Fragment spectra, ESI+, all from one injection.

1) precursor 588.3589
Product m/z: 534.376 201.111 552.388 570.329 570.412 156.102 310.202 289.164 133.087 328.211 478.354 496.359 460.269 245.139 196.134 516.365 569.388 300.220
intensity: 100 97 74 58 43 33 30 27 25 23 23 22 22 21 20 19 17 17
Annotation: Ion formula C26H54NO13+; adduct and structure open. A better scan would help confirm this. Eluted at 334 s.

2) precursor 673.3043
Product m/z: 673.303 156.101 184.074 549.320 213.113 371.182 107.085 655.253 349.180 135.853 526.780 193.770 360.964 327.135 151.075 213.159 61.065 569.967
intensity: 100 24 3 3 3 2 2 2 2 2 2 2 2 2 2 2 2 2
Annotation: Fragments with one fitting formula: 156.101 C8H14NO2+, 107.085 C8H11+, 61.065 C3H9O+. Eluted at 334 s.

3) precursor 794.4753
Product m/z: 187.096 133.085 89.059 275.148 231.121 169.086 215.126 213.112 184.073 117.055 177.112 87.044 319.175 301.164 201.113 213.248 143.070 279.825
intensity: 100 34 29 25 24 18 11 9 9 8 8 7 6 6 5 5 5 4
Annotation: Main product ions: 187.096 C9H15O4+, 133.085 C6H13O3+. C35H72NO18+; most likely C35H68O18 as [M+NH4]+. No structure assigned. Eluted at 336 s.

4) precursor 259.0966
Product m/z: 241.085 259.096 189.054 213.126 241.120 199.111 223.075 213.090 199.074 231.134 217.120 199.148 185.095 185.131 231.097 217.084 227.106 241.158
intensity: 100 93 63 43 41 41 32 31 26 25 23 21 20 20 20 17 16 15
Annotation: Mass differences fit H2O to 241.085, 2 H2O to 223.075, CH2O2 to 213.090, C2H4O2 to 199.074. Ion formula C15H15O4+; adduct and structure open. A better scan would help confirm this. Eluted at 348 s.
Chance of each structure for C15H14O4 [M+H]+: Isorhapontigenin, COc1cc(C=Cc2cc(O)cc(O)c2)ccc1O 0.07 | Rhapontigenin, COc1ccc(C=Cc2cc(O)cc(O)c2)cc1O 0.05 | something else 0.88

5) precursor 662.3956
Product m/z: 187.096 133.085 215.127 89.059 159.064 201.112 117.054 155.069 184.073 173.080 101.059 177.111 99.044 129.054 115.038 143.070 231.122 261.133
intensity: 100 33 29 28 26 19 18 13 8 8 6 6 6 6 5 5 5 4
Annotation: C29H60NO15+; most likely C29H56O15 as [M+NH4]+. No structure assigned. A better scan would help confirm this. Eluted at 351 s.
Chance of each structure for C29H56O15 [M+NH4]+: COC(=O)CCCCC(=O)OCCOCCOCCOCCOCCOCCOCCOCCOCCOCCOCCO (in silico) 0.14 | COCCOCCOCCOCCOCCOCCOCCOCCOCCOCCOCCOC(=O)CCCCC(=O)O 0.05 | something else 0.81

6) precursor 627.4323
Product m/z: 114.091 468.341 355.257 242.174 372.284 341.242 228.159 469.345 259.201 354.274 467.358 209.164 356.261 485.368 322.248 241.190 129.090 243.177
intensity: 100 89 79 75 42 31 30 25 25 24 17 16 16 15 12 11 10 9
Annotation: Peaks explained: 468.341 C25H46N3O5+, 355.257 C19H35N2O4+, 114.091 C6H12NO+. Tentatively COC(=O)CCCCCNC(=O)CCCCCNC(=O)CCCCCNC(=O)CCCCCNC(=O)CCCCC(=O)OC (C32H58N4O8, [M+H]+). Class: Fatty Acyls. Eluted at 354 s.
Chance of each structure for C32H58N4O8 [M+H]+: COC(=O)CCCCCNC(=O)CCCCCNC(=O)CCCCCNC(=O)CCCCCNC(=O)CCCCC(=O)OC 0.52 | something else 0.48

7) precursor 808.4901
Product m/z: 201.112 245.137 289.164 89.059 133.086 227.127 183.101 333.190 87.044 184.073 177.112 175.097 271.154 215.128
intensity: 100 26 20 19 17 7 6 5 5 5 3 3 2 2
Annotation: C36H74NO18+; most likely C36H70O18 as [M+NH4]+. No structure assigned. Eluted at 358 s.
Chance of each structure for C36H70O18 [M+NH4]+: O=C(O)CCCCCCC(=O)OCCOCCOCCOCCOCCOCCOCCOCCOCCOCCOCCOCCOCCOCCO (in silico) 0.15 | O=C(CCCCCCC(=O)OCCOCCOCCOCCOCCOCCOCCO)OCCOCCOCCOCCOCCOCCOCCO (in silico) 0.05 | something else 0.80

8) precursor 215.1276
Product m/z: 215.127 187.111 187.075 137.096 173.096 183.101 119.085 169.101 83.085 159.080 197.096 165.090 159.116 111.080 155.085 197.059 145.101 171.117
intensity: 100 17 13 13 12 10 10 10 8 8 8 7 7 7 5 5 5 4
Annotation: Mass differences fit CH4O to 183.101, C5H8O4 to 83.085. Fragments: 183.101 C10H15O3+, 137.096 C9H13O+, 119.085 C9H11+, 83.085 C6H11+. C11H19O4+; most likely C11H18O4 as [M+H]+. No structure assigned. Eluted at 358 s.

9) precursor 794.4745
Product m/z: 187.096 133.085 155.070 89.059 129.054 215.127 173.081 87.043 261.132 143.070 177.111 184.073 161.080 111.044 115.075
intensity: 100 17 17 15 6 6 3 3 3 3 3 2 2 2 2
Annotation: Fragments with one fitting formula: 155.070 C8H11O3+, 133.085 C6H13O3+, 129.054 C6H9O3+, 89.059 C4H9O2+. Eluted at 365 s.

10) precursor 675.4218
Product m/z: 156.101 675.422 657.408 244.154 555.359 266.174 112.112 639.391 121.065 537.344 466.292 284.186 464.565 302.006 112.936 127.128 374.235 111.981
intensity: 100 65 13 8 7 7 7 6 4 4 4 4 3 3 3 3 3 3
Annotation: Mass differences fit H2O to 657.408. Ion formula probably C37H59N2O9+. Another ion of the same compound would help confirm this. Eluted at 370 s.

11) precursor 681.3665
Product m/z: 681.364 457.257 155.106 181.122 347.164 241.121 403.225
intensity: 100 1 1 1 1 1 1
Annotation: Ion formula C30H58NaO15+; adduct and structure open. Another ion of the same compound would help confirm this. Eluted at 376 s.

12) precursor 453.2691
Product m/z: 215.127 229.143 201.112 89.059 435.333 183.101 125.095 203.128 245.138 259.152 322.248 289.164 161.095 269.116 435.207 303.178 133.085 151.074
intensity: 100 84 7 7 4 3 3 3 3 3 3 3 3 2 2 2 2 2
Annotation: Tentative formulas, best first: C21H41O10+ 0.84. If right, neutral C21H40O10, [M+H]+. If C21H41O10+: assigned ions: 229.143 C12H21O4+, 215.127 C11H19O4+, 201.112 C10H17O4+, 89.059 C4H9O2+. Eluted at 383 s.

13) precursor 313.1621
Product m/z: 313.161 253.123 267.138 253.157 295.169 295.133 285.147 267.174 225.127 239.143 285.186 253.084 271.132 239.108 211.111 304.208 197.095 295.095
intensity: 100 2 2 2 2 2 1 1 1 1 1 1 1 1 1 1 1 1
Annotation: Ion formula probably C14H26NaO6+. Another ion of the same compound would help confirm this. Eluted at 391 s.

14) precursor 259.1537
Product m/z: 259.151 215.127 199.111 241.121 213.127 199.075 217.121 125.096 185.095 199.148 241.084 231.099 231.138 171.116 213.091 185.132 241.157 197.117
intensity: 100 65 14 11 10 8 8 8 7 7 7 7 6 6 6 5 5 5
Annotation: Ion formula probably C13H23O5+. A better scan would help confirm this. Eluted at 392 s.

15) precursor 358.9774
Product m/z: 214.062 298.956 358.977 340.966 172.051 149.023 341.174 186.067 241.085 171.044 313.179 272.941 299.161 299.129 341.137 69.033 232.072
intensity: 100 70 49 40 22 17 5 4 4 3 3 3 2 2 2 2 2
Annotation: Mass differences fit H2O to 340.966, C2H4O2 to 298.956. Eluted at 394 s.

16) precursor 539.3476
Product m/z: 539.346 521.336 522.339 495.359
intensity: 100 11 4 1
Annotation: Mass differences fit H2O to 521.336. C32H47N2O5+; most likely C32H46N2O5 as [M+H]+. No structure assigned. Eluted at 395 s.

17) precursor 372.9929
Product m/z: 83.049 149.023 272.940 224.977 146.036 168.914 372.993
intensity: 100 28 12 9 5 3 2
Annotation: Fragments with one fitting formula: 83.049 C5H7O+. Tentative formulas, best first: C11H11NaO11P+ 0.49. Eluted at 399 s.

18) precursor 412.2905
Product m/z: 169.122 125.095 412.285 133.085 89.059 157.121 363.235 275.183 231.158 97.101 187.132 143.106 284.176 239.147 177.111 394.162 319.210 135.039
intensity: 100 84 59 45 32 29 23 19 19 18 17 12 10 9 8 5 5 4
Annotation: Tentative formulas, best first: C19H42NO8+ 0.60. If C19H42NO8+: assigned ions: 169.122 C10H17O2+, 133.085 C6H13O3+, 125.095 C8H13O+. Eluted at 400 s.

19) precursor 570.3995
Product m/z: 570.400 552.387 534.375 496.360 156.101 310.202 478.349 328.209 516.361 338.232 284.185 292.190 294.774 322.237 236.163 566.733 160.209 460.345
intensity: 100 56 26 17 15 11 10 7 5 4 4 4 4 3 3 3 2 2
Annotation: Mass differences fit H2O to 552.387. C31H56NO8+; most likely C31H55NO8 as [M+H]+. No structure assigned. Eluted at 402 s.

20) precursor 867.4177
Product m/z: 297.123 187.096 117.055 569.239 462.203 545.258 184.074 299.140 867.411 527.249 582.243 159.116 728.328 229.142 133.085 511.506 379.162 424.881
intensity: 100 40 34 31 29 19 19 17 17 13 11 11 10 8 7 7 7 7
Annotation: Fragments with one fitting formula: 159.116 C12H15+, 133.085 C6H13O3+, 117.055 C5H9O3+. Eluted at 409 s.

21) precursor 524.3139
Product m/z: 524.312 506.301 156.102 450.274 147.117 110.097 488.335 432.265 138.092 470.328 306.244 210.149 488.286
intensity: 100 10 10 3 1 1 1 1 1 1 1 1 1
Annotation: Mass differences fit H2O to 506.301. Fragments with one fitting formula: 156.102 C8H14NO2+. Eluted at 426 s.

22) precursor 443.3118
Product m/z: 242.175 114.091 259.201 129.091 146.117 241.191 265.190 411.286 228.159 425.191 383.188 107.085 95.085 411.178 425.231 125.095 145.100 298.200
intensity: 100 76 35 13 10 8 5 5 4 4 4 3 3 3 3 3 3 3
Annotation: C23H43N2O6+; most likely C23H42N2O6 as [M+H]+. No structure assigned. Class: Fatty Acyls. Eluted at 426 s.

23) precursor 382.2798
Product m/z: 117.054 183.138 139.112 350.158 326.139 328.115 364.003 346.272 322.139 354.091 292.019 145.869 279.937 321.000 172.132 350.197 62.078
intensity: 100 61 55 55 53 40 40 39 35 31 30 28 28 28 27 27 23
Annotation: Fragments with one fitting formula: 172.132 C9H18NO2+, 139.112 C9H15O+, 117.054 C5H9O3+. Eluted at 437 s.

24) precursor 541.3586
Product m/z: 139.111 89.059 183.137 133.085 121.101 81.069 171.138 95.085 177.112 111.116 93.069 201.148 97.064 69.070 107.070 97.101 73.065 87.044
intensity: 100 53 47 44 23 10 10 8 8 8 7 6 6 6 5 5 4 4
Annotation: C26H53O11+; most likely C26H52O11 as [M+H]+. No structure assigned. Eluted at 453 s.
Chance of each structure for C26H52O11 [M+H]+: COC(=O)CCCCCCCCOCCOCCOCCOCCOCCOCCOCCOCCO (in silico) 0.13 | something else 0.87

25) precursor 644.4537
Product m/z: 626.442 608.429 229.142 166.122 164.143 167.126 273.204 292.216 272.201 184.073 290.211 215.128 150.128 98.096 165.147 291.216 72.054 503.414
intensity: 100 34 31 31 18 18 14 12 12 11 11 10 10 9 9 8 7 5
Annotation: Mass differences fit 2 H2O to 608.429. Fragments with one fitting formula: 166.122 C10H16NO+, 98.096 C6H12N+. Eluted at 455 s.

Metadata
Source given for the study: environmental samples
MS platform: LTQ Orbitrap Elite
Material: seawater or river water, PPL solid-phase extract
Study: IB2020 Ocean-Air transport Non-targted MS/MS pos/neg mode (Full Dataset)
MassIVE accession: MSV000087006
